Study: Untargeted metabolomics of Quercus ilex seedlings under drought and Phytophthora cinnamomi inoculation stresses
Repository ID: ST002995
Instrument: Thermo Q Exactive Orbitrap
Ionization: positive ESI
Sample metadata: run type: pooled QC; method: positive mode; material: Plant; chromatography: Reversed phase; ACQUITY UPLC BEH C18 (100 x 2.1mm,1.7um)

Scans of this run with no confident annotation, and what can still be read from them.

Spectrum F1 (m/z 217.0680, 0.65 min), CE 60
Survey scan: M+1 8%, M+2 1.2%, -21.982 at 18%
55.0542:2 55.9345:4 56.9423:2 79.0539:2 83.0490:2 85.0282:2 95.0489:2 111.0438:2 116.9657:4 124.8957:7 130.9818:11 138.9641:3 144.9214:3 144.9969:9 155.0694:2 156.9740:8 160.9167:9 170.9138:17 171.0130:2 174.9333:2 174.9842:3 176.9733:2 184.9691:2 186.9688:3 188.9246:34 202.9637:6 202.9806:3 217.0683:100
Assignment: Best ion formula, uncertain: C7H14NaO6+. This spectrum alone may not be enough to confirm it.

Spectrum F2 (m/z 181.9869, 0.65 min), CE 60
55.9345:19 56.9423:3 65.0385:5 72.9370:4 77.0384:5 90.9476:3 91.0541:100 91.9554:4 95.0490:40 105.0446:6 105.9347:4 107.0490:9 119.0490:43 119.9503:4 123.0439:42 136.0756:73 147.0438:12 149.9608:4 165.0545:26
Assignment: Reads as inorganic or metal-containing ion. This scan alone may not settle the call. The spectrum may be mixed.

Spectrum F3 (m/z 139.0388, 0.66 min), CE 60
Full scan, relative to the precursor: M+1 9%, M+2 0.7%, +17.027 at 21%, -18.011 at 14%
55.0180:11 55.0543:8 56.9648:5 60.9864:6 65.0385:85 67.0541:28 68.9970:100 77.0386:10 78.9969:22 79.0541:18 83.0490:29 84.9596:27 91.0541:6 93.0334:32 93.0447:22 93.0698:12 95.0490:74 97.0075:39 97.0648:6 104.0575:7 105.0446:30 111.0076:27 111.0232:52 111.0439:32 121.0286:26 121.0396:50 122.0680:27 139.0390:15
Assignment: Best ion formula, uncertain: C7H7O3+. Possibly formed in the source.
Annotated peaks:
- m/z 139.0390 C7H7O3+ (precursor)
- m/z 121.0286 C7H5O2+ (H2O lost)
- m/z 111.0439 C6H7O2+ (CO lost)
- m/z 111.0076 C5H3O3+ (C2H4 lost)
- m/z 95.0490 C6H7O+ (CO2 lost)
- m/z 93.0334 C6H5O+ (CH2O2 lost)
- m/z 83.0490 C5H7O+ (C2O2 lost)
- m/z 77.0386 C6H5+ (CH2O3 lost)
- m/z 68.9970 C3HO2+ (C4H6O lost)
- m/z 67.0541 C5H7+ (C2O3 lost)
- m/z 65.0385 C5H5+ (C2H2O3 lost)
- m/z 55.0543 C4H7+ (C3O3 lost)
- m/z 55.0180 C3H3O+ (C4H4O2 lost)

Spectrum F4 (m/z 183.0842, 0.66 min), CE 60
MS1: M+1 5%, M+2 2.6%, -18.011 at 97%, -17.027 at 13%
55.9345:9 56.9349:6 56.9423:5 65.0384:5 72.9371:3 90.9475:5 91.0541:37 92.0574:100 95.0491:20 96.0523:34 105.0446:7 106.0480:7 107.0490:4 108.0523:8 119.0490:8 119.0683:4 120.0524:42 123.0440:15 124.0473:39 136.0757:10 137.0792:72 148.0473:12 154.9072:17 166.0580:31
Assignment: The ion is C9H12NO3+. The selected precursor is its M+1 isotope peak.

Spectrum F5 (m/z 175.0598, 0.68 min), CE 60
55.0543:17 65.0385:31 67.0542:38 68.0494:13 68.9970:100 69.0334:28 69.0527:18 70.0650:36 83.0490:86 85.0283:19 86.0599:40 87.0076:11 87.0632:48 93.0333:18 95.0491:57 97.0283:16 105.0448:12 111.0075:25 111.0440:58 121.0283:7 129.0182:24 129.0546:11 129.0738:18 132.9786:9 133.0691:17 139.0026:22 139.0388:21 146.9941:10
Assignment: Neutral losses: CH2O2 + H2O to 111.0440. Small ions: 129.0546 C6H9O3+, 129.0182 C5H5O4+, 111.0440 C6H7O2+, 105.0448 C6H5N2+, 97.0283 C5H5O2+, 95.0491 C6H7O+, 87.0076 C3H3O3+, 85.0283 C4H5O2+, 83.0490 C5H7O+, 70.0650 C4H8N+, 69.0334 C4H5O+, 68.0494 C4H6N+, 67.0542 C5H7+, 65.0385 C5H5+, 55.0543 C4H7+. Commonly read as 70.0650 (proline immonium), though other structures fit. No confident formula. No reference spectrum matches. The spectrum may be mixed.

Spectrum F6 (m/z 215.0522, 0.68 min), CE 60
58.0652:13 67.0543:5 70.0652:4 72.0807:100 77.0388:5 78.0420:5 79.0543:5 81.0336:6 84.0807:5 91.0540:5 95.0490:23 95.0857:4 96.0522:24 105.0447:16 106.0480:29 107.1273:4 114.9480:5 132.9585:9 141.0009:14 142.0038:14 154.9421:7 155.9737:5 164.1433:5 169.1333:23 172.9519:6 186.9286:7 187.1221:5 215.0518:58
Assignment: The ion is C7H12NaO6+. This scan alone may not settle the call. The spectrum may be mixed.

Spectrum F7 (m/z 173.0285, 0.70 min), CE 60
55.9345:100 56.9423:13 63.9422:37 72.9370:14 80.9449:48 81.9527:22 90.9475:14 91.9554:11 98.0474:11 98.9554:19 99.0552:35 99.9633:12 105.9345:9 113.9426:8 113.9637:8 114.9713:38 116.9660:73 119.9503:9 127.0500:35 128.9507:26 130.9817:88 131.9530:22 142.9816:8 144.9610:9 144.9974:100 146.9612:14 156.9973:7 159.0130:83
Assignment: Reads as inorganic or metal-containing ion. The spectrum may be mixed.

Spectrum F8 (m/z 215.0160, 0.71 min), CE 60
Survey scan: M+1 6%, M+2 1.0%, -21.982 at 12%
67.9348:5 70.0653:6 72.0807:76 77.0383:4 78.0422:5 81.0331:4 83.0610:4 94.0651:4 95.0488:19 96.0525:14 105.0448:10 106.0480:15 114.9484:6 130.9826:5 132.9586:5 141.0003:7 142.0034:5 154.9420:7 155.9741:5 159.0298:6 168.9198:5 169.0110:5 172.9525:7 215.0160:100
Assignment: The ion is C6H8NaO7+. This ion alone may not settle the call.

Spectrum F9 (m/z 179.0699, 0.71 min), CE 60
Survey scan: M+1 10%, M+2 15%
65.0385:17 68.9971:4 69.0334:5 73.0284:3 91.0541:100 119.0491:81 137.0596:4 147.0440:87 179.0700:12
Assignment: Tentatively Methyl 4-hydroxycinnamate, COC(=O)C=Cc1ccc(O)cc1 (C10H10O3, [M+H]+).
Ranked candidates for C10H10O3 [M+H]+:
- Methyl 4-hydroxycinnamate, COC(=O)C=Cc1ccc(O)cc1 (0.52)
- none of these (0.48)
Annotated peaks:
- m/z 179.0700 C10H11O3+ (precursor)
- m/z 147.0440 C9H7O2+ (CH4O lost)
- m/z 137.0596 C8H9O2+ (C2H2O lost)
- m/z 119.0491 C8H7O+ (C2H4O2 lost)
- m/z 91.0541 C7H7+ (C3H4O3 lost)
- m/z 69.0334 C4H5O+ (C6H6O2 lost)
- m/z 65.0385 C5H5+ (C5H6O3 lost)

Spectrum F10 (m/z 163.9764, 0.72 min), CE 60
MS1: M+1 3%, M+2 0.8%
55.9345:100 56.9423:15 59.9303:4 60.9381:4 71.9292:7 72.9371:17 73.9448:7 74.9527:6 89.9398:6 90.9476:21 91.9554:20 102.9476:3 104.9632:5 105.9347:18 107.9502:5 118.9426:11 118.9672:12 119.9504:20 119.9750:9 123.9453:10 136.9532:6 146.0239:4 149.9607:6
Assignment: Reads as inorganic or metal-containing ion.

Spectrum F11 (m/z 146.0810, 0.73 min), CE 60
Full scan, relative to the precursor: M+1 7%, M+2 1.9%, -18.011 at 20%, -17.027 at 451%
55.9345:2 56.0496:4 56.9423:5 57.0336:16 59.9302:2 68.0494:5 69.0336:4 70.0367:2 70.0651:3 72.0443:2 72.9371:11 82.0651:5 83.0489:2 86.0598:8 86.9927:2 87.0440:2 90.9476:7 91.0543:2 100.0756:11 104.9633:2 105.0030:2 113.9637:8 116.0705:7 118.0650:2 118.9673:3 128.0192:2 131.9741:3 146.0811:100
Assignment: Best ion formula, uncertain: C6H12NO3+.
Annotated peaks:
- m/z 146.0811 C6H12NO3+ (precursor)
- m/z 116.0705 C5H10NO2+ (CH2O lost)
- m/z 100.0756 C5H10NO+ (CH2O2 lost)
- m/z 87.0440 C4H7O2+ (C2H5NO lost)
- m/z 86.0598 C4H8NO+ (C2H4O2 lost)
- m/z 83.0489 C5H7O+ (CH5NO2 lost)
- m/z 82.0651 C5H8N+ (CH2O2 + H2O lost)
- m/z 72.0443 C3H6NO+ (C3H6O2 lost)
- m/z 70.0651 C4H8N+ (C2H4O3 lost)
- m/z 69.0336 C4H5O+ (C2H7NO2 lost)
- m/z 68.0494 C4H6N+ (C2H6O3 lost)
- m/z 57.0336 C3H5O+ (C3H7NO2 lost)
- m/z 56.0496 C3H6N+ (C3H6O3 lost)

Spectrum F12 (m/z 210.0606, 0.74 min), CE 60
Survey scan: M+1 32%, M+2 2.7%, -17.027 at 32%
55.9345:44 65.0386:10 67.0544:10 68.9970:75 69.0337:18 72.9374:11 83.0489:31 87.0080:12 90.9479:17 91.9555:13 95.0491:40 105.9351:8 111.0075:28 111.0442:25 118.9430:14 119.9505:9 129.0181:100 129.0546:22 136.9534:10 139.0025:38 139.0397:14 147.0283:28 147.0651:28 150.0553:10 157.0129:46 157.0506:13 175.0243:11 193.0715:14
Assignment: Neutral losses: H2O + NH3 to 175.0243. Small ions: 157.0506 C8H5N4+, 147.0651 C6H11O4+, 147.0283 C5H7O5+. No confident formula. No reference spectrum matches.

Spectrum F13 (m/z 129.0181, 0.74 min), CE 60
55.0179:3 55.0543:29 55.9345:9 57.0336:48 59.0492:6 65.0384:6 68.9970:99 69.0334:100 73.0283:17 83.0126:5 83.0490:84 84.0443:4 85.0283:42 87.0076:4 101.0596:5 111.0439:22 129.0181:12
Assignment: C5H5O4+; most likely C5H4O4 as [M+H]+. No structure assigned. The spectrum may be mixed.
Ranked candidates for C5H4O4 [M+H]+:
- O=c1cc(O)occ1O (in silico) (0.17)
- 4,6-dihydroxypyran-2-one, O=c1cc(O)cc(O)o1 (0.05)
- 3,5-dihydroxypyran-2-one, O=c1occ(O)cc1O (0.05)
- none of these (0.73)
Annotated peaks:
- m/z 129.0181 C5H5O4+ (precursor)
- m/z 87.0076 C3H3O3+ (C2H2O lost)
- m/z 85.0283 C4H5O2+ (CO2 lost)
- m/z 83.0126 C4H3O2+ (CH2O2 lost)
- m/z 73.0283 C3H5O2+ (C2O2 lost)
- m/z 68.9970 C3HO2+ (C2H4O2 lost)
- m/z 57.0336 C3H5O+ (C2O3 lost)

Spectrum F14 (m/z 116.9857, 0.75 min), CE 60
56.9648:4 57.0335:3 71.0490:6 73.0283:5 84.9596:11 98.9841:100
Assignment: Reads as inorganic or metal-containing ion. The spectrum may be mixed.

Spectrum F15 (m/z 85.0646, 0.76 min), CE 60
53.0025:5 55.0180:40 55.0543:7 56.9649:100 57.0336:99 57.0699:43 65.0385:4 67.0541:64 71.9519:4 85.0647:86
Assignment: C5H9O+; most likely C5H8O as [M+H]+. No structure assigned. The spectrum may be mixed.
Ranked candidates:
- Cyclopentanone, O=C1CCCC1 as [M+H]+ (0.05)
- 4-pentenal, C=CCCC=O as [M+H]+ (0.05)
- 3-Hydroxy-2-pentanone, CCC(O)C(C)=O as [M+H-H2O]+ (0.05)
- none of these (0.85)
Annotated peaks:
- m/z 85.0647 C5H9O+ (precursor)
- m/z 67.0541 C5H7+ (H2O lost)
- m/z 57.0699 C4H9+ (CO lost)
- m/z 57.0336 C3H5O+ (C2H4 lost)
- m/z 55.0543 C4H7+ (CH2O lost)
- m/z 55.0180 C3H3O+ (C2H6 lost)

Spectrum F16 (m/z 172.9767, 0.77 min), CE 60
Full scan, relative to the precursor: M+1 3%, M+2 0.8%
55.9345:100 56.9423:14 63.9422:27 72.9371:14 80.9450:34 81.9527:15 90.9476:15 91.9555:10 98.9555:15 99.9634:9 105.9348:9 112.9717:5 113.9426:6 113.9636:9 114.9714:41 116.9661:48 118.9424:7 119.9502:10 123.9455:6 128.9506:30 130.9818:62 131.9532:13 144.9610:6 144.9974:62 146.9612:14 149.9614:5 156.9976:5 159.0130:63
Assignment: Reads as inorganic or metal-containing ion.

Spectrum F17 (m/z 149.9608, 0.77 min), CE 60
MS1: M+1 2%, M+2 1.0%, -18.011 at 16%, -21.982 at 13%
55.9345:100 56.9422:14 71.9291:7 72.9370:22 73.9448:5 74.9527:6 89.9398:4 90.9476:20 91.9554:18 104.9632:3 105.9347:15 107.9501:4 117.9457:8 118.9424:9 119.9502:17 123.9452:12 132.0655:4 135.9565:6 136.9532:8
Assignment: Reads as inorganic or metal-containing ion.

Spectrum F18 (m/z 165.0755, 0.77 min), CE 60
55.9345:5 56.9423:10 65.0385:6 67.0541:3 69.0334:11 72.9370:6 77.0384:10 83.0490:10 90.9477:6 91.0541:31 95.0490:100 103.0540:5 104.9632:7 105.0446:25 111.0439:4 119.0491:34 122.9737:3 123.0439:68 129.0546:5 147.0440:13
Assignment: C6H13O5+; most likely C6H12O5 as [M+H]+. No structure assigned. Much of the strong signal is not assigned to this ion. The spectrum may be mixed.

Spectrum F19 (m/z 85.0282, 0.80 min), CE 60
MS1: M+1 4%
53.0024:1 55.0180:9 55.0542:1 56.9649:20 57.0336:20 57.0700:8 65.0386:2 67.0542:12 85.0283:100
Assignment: C4H5O2+; most likely C4H4O2 as [M+H]+. No structure assigned.
